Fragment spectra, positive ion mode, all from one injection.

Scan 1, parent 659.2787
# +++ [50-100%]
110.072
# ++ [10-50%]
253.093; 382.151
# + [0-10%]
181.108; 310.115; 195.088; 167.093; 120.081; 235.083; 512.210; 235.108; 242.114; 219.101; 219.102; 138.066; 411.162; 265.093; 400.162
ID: Fragments with one fitting formula: 167.093 C7H11N4O+, 120.081 C8H10N+, 110.072 C5H8N3+. No formula scored well. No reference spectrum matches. RT = 7.5 min

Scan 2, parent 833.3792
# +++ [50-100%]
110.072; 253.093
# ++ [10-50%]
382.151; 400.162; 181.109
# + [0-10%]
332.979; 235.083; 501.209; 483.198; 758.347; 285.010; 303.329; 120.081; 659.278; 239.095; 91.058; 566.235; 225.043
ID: Fragments with one fitting formula: 120.081 C8H10N+, 110.072 C5H8N3+. No formula scored well. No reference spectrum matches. RT = 7.5 min

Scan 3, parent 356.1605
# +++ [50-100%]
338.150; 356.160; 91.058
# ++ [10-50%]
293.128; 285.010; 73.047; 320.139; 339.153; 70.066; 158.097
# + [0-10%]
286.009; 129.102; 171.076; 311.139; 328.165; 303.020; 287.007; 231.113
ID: Tentative composition C19H22N3O4+. RT = 7.5 min

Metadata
Species: Vipera
Instrument: Q Exactive HF
Preparation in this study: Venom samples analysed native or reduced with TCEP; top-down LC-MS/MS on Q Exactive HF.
Sample metadata: treatment: reduced with TCEP; material: venom
Dataset: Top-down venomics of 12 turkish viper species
